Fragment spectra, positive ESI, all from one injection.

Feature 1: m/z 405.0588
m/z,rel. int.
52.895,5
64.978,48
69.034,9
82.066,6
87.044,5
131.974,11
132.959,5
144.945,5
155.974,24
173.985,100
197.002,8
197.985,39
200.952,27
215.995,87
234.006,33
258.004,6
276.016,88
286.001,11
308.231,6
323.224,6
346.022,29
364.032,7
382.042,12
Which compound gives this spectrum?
Losses from the precursor: C5H7NO3 to 276.016. By mass alone: 87.044 C4H7O2+, 82.066 C5H8N+. No formula scored well. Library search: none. Eluted at 31.9 min.

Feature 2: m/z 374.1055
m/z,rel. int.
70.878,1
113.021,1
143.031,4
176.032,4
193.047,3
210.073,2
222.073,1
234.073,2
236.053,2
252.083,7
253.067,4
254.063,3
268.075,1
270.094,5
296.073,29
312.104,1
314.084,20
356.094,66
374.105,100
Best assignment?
Ion C13H21NNaO10+, likely [M+Na]+ of C13H21NO10; structure open. Eluted at 32.0 min.

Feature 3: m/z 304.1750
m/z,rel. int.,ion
58.066,3,
64.978,2,
69.034,12,C4H5O+ (piece *C(=O)C(=C)C)
80.972,2,
90.092,2,
91.054,16,C7H7+
113.060,100,C6H9O2+ (piece *CCOC(=O)C(=C)C)
172.105,1,
212.237,3,
215.127,18,C11H19O4+ loss of C3H7NO2
Best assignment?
[M+NH4]+ of C14H22O6, probably C=C(C)C(=O)OCCOCCOCCOC(=O)C(=C)C. Class: Carboxylic acids and derivatives. Eluted at 32.1 min.
Structure candidates for C14H22O6 [M+NH4]+, most likely first: C=C(C)C(=O)OCCOCCOCCOC(=O)C(=C)C (0.75); other (0.25)

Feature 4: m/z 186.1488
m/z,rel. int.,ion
56.050,7,C3H6N+ loss of C7H14O2
57.070,7,C4H9+ loss of C6H11NO2
58.066,55,C3H8N+ loss of C7H12O2
59.061,37,
70.066,22,C4H8N+ loss of C6H12O2
72.081,10,C4H10N+ loss of C6H10O2
81.070,32,C6H9+ loss of C4H11NO2
83.086,8,C6H11+ loss of C4H9NO2
84.045,39,C4H6NO+ loss of C6H14O
84.081,9,C5H10N+ loss of C5H10O2
84.960,61,
85.065,40,C5H9O+ loss of C5H11NO
86.060,70,C4H8NO+ loss of C6H12O
98.035,11,
98.060,22,C5H8NO+ loss of C5H12O
98.987,11,
107.061,11,
112.076,10,C6H10NO+ loss of C4H10O
113.963,19,
114.956,10,
115.086,7,
115.954,13,
116.972,12,
123.117,55,C9H15+ loss of CH5NO2
124.087,74,
126.055,48,
130.086,9,C6H12NO2+ loss of C4H8
138.054,21,
140.107,10,C8H14NO+ loss of C2H6O
140.143,26,C9H18N+ loss of CH2O2
144.065,20,
148.087,9,
165.113,25,
168.102,9,
168.138,13,C10H18NO+ loss of H2O
186.148,100,C10H20NO2+ precursor
What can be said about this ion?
Tentative composition C10H20NO2+. Eluted at 32.2 min.

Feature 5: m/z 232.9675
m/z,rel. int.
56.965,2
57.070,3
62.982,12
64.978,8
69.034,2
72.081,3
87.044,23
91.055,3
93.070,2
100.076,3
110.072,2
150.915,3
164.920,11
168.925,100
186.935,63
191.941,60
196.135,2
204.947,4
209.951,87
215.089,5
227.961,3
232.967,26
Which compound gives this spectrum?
Reads as inorganic or metal-containing ion. Eluted at 32.3 min.

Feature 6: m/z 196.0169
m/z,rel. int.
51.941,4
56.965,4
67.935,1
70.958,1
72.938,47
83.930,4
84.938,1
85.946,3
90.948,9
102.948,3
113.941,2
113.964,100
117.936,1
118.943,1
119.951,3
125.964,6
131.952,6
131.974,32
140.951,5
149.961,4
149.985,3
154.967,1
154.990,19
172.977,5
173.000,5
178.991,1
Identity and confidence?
Reads as inorganic or metal-containing ion. Eluted at 32.3 min.

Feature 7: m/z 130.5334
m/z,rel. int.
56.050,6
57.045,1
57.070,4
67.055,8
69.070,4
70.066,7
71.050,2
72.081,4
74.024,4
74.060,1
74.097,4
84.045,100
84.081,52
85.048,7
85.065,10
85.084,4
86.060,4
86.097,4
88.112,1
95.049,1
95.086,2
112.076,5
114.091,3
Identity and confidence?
No formula scored well. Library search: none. Eluted at 32.2 min.

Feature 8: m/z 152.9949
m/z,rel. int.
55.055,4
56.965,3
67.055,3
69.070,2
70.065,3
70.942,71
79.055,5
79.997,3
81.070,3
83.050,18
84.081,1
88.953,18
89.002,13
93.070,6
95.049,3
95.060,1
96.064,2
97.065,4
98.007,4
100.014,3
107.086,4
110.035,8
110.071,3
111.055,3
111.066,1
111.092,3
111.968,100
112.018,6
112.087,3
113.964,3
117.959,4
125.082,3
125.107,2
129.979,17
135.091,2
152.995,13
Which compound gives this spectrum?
No formula scored well. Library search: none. Eluted at 32.2 min.

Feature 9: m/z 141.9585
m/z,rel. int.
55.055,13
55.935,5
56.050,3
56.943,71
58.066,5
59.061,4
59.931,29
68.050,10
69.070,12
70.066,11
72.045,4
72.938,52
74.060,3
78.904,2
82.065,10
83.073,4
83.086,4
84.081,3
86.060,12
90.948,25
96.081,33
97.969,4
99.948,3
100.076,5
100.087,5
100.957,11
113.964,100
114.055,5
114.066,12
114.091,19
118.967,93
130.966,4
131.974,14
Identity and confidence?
Reads as inorganic or metal-containing ion. Eluted at 32.1 min.

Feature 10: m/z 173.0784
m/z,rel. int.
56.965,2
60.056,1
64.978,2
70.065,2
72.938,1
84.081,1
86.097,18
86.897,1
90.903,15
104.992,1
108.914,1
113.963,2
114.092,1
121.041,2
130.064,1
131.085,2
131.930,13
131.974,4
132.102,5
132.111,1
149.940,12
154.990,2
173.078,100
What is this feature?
By mass alone: 70.065 C4H8N+. No formula scored well. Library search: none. Eluted at 32.1 min.

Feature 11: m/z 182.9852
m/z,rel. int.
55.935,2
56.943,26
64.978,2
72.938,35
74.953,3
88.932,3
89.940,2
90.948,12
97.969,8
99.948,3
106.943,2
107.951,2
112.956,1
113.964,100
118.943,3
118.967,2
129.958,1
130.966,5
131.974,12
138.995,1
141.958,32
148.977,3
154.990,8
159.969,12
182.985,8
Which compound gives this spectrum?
Reads as inorganic or metal-containing ion. Eluted at 31.9 min.

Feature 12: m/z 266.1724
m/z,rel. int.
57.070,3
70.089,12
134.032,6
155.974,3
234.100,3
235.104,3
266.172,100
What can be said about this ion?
Ion formula C13H25NNaO3+; adduct and structure open. Another ion of the same compound would help confirm this. Eluted at 32.1 min.

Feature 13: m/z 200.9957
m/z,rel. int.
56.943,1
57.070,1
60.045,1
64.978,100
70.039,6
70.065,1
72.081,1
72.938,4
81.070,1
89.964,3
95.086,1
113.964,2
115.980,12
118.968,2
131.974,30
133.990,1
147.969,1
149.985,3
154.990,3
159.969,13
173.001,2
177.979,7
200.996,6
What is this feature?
Reads as inorganic or metal-containing ion. Eluted at 32.2 min.

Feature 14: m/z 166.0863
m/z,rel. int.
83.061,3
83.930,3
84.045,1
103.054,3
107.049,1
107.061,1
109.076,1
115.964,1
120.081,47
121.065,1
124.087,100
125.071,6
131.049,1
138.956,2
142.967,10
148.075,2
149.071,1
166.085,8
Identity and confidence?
Ion formula C9H12NO2+; adduct and structure open. Eluted at 32.3 min.

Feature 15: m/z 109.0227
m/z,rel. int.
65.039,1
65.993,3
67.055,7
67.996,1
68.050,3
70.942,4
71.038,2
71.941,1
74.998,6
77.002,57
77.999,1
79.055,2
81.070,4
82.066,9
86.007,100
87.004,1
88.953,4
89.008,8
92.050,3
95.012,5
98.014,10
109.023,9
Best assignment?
No formula scored well. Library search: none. Eluted at 32.2 min.

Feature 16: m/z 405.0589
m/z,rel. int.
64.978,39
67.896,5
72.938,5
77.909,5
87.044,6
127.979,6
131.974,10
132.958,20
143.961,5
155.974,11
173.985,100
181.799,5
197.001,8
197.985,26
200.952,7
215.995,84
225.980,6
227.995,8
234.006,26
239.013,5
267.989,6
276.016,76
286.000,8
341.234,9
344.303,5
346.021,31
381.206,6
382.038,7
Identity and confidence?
Losses from the precursor: C5H7NO3 to 276.016. By mass alone: 87.044 C4H7O2+. No formula scored well. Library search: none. Eluted at 32.4 min.

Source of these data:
MS platform: Q Exactive Plus
Method: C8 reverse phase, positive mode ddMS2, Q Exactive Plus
Run type: blank
Data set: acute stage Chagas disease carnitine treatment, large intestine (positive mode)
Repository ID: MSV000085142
